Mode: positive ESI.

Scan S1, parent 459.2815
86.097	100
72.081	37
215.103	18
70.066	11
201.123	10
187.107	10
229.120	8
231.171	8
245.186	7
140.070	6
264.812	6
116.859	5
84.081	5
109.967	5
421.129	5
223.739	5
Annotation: Fragment formulas: 215.103 C9H15N2O4+, 201.123 C9H17N2O3+, 187.107 C8H15N2O3+, 86.097 C5H12N+, 72.081 C4H10N+, 70.066 C4H8N+. [M+H]+ of C21H38N4O7; a weak lead is CCC(C)C(N)C(=O)NC(CC(C)C)C(=O)NC(CC(=O)O)C(=O)NC(C(=O)O)C(C)C or something close to it. Likely class: Polypeptides. Confidence 0.52. tR 185 s.

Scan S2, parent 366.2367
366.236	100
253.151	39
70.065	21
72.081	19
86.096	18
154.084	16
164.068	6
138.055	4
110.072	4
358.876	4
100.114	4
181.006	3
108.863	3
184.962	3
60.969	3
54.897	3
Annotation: C17H33N3NaO4+; most likely C17H33N3O4 as [M+Na]+. No structure assigned. Confidence 0.90. tR 169 s.

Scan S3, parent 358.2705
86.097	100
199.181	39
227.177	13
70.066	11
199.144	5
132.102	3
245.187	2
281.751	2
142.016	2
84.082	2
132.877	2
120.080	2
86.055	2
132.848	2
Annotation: C18H36N3O4+; most likely C18H35N3O4 as [M+H]+. No structure assigned. Confidence 0.98. tR 185 s.
Candidates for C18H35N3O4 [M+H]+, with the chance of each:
  Leu-leu-leu, CC(C)CC(N)C(=O)NC(CC(C)C)C(=O)NC(CC(C)C)C(=O)O 15%
  Ile-Ile-Ile, CCC(C)C(N)C(=O)NC(C(=O)NC(C(=O)O)C(C)CC)C(C)CC 4%
  something else 81%

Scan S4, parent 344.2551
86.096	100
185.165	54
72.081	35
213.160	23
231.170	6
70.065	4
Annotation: [M+H]+ of C17H33N3O4; a weak lead is Val-Leu-Ile, CCC(C)C(NC(=O)C(CC(C)C)NC(=O)C(N)C(C)C)C(=O)O or something close to it. Likely class: Polypeptides. Confidence 0.52. tR 173 s.
Candidates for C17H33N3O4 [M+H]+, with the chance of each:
  Val-Ile-Ile, CCC(C)C(NC(=O)C(NC(=O)C(N)C(C)C)C(C)CC)C(=O)O 6%
  Val-Ile-Leu, CCC(C)C(NC(=O)C(N)C(C)C)C(=O)NC(CC(C)C)C(=O)O 4%
  Val-Leu-Ile, CCC(C)C(NC(=O)C(CC(C)C)NC(=O)C(N)C(C)C)C(=O)O 3%
  something else 87%

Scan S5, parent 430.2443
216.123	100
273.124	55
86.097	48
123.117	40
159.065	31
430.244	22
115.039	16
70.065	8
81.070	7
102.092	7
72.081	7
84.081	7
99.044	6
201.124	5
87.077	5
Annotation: [M+H]+ of C21H35NO8; best candidate, uncertain: COC(=O)CCC(=O)OCCN1C(C)(C)CC(OC(=O)CCC(=O)OC)CC1(C)C. A better scan would help confirm this. Confidence 0.59. tR 188 s.
Candidates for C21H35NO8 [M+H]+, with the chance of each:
  COC(=O)CCC(=O)OCCN1C(C)(C)CC(OC(=O)CCC(=O)OC)CC1(C)C 59%
  something else 41%

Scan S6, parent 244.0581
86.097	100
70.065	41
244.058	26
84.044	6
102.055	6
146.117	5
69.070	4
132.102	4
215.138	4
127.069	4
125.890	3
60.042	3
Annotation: Composition C11H11NNaO4+; not identified further. This ion alone may not settle the call. Much of the strong signal is not assigned to this ion. tR 166 s.

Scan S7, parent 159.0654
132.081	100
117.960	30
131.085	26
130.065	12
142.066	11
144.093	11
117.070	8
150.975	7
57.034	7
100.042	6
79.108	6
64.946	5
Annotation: Tentative composition C7H11O4+. A better scan would help confirm this. tR 181 s.

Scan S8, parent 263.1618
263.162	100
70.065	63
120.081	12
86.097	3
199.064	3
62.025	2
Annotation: By mass alone: 86.097 C5H12N+, 70.065 C4H8N+. No formula scored well. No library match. tR 177 s.

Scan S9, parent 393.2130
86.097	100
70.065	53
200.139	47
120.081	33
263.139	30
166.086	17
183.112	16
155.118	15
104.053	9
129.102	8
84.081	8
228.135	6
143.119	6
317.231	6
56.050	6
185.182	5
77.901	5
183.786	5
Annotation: [M+H]+ of C19H28N4O5; a weak lead is Asn-Ile-Phe, CCC(C)C(NC(=O)C(N)CC(N)=O)C(=O)NC(Cc1ccccc1)C(=O)O or something close to it. Likely class: Polypeptides. Confidence 0.52. tR 176 s.
Candidates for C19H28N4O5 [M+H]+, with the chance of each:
  Asn-Ile-Phe, CCC(C)C(NC(=O)C(N)CC(N)=O)C(=O)NC(Cc1ccccc1)C(=O)O 9%
  Asn-Leu-Phe, CC(C)CC(NC(=O)C(N)CC(N)=O)C(=O)NC(Cc1ccccc1)C(=O)O 8%
  something else 83%

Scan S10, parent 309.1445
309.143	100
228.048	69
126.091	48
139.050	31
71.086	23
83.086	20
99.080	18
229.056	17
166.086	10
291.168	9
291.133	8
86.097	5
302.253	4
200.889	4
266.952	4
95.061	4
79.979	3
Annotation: Precursor loses H2O to 291.133. C15H21N2O5+; most likely C15H20N2O5 as [M+H]+. No structure assigned. A better scan would help confirm this. Confidence 0.89. tR 188 s.

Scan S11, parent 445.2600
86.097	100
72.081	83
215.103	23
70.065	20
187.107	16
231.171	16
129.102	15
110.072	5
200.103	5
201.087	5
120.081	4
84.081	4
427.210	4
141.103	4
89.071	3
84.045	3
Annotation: By mass alone: 129.102 C6H13N2O+, 86.097 C5H12N+, 72.081 C4H10N+, 70.065 C4H8N+. No formula scored well. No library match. tR 166 s.

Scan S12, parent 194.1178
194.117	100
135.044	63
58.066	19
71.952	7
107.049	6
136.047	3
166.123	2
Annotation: Precursor loses C3H9N to 135.044. [M]+ of C11H16NO2; best candidate, uncertain: (4-carboxyphenyl)methyl-trimethylazanium, C[N+](C)(C)Cc1ccc(C(=O)O)cc1. Confidence 0.57. tR 178 s.
Candidates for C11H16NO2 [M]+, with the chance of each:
  (4-carboxyphenyl)methyl-trimethylazanium, C[N+](C)(C)Cc1ccc(C(=O)O)cc1 57%
  (3-carboxyphenyl)methyl-trimethylazanium, C[N+](C)(C)Cc1cccc(C(=O)O)c1 6%
  something else 37%

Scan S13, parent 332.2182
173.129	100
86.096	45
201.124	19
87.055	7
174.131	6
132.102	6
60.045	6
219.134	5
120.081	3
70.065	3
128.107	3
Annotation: [M+H]+ of C15H29N3O5; a weak lead is Ser-Ile-Leu, CCC(C)C(NC(=O)C(N)CO)C(=O)NC(CC(C)C)C(=O)O or something close to it. Likely class: Carboxylic acids and derivatives. Confidence 0.51. tR 166 s.
Candidates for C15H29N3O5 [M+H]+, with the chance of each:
  Ser-Ile-Ile, CCC(C)C(NC(=O)C(NC(=O)C(N)CO)C(C)CC)C(=O)O 16%
  Ser-Ile-Leu, CCC(C)C(NC(=O)C(N)CO)C(=O)NC(CC(C)C)C(=O)O 10%
  Ser-Leu-Leu, CC(C)CC(NC(=O)C(CC(C)C)NC(=O)C(N)CO)C(=O)O 4%
  Ser-Leu-Ile, CCC(C)C(NC(=O)C(CC(C)C)NC(=O)C(N)CO)C(=O)O 4%
  something else 66%

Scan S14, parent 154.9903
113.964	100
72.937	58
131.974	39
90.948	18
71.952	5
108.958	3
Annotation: Likely inorganic or metal-containing ion. Confidence 0.80. tR 175 s.

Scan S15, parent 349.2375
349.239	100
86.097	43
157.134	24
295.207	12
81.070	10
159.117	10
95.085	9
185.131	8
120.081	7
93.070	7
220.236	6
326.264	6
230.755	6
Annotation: Precursor loses 3 H2O to 295.207. By mass alone: 159.117 C12H15+, 157.134 C8H17N2O+, 120.081 C8H10N+, 95.085 C7H11+, 93.070 C7H9+, 86.097 C5H12N+, 81.070 C6H9+. No formula scored well. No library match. tR 175 s.

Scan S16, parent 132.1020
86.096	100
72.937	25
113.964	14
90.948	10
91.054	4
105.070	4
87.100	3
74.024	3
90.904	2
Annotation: Precursor loses CH2O2 to 86.096. [M+H]+ of C6H13NO2; a weak lead is Isoleucine, CCC(C)C(N)C(=O)O or something close to it. Likely class: Carboxylic acids and derivatives. Confidence 0.50. tR 174 s.
Candidates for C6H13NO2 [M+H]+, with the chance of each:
  Isoleucine, CCC(C)C(N)C(=O)O 50%
  Leucine, CC(C)CC(N)C(=O)O 6%
  something else 44%

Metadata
Sample origin: Rattus
Instrument: Q Exactive
Preparation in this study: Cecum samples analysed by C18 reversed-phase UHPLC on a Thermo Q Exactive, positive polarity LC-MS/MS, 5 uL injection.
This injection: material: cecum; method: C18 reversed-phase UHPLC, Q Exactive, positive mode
Dataset: SEED - Rat Cecum
